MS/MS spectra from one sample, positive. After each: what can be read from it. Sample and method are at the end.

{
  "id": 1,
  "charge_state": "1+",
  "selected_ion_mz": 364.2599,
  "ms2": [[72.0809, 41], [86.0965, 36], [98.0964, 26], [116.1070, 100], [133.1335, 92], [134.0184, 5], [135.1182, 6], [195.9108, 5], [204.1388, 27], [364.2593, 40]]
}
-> Likely formula C20H33N3O3 ([M+H]+, ion C20H34N3O3+). Retention 184 s.
Assigned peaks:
  72.0809 = C4H10N+
  86.0965 = C5H12N+
  98.0964 = C6H12N+
  116.1070 = C6H14NO+
  133.1335 = C6H17N2O+
  204.1388 = C13H18NO+
  364.2593 = C20H34N3O3+ precursor

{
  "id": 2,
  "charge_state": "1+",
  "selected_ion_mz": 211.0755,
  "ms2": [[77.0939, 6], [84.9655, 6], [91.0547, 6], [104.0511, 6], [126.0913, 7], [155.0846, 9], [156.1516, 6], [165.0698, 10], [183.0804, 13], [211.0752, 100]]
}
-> Ion formula probably C14H11O2+. Retention 179 s.
Assigned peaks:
  91.0547 = C7H7+
  155.0846 = C12H11+
  165.0698 = C13H9+
  183.0804 = C13H11O+
  211.0752 = C14H11O2+ precursor

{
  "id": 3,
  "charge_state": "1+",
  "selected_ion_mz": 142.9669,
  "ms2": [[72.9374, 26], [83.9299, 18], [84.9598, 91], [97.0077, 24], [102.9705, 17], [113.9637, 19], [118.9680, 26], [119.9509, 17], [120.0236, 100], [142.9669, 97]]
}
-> Reads as inorganic or metal-containing ion. Retention 746 s.

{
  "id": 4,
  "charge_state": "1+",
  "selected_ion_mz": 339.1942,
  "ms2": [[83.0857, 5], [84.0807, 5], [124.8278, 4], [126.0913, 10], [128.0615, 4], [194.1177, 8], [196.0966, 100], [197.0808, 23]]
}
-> By mass alone: 126.0913 C7H12NO+, 83.0857 C6H11+. Retention 168 s.

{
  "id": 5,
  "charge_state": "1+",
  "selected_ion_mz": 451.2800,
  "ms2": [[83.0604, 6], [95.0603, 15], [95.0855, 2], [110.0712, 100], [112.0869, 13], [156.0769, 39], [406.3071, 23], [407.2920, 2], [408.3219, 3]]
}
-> Ion formula probably C27H40NaO4+. This ion alone may not settle the call. Retention 241 s.

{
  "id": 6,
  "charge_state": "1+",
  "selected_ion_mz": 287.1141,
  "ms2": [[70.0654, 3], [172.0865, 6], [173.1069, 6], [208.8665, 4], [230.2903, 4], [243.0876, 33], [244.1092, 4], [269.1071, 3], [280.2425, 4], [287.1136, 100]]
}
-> [M+H]+ of C14H14N4O3; best candidate, uncertain: 10-(2-hydroxyethyl)-7,8-dimethylbenzo[g]pteridine-2,4-dione, Cc1cc2nc3c(=O)[nH]c(=O)nc-3n(CCO)c2cc1C. Retention 162 s.
Chance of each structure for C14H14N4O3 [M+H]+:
  10-(2-hydroxyethyl)-7,8-dimethylbenzo[g]pteridine-2,4-dione, Cc1cc2nc3c(=O)[nH]c(=O)nc-3n(CCO)c2cc1C (0.63)
  none of these (0.37)
Assigned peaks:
  70.0654 = C4H8N+
  172.0865 = C10H10N3+
  173.1069 = C11H13N2+
  243.0876 = C12H11N4O2+
  287.1136 = C14H15N4O3+ precursor

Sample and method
Species: Rattus
MS platform: Q Exactive
Preparation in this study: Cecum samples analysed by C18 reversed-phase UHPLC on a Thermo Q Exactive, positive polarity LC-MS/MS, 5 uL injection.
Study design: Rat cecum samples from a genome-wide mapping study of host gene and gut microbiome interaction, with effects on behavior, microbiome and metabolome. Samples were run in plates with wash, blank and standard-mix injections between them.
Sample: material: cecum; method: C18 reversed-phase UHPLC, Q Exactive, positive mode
Data set: SEED - Rat Cecum
MassIVE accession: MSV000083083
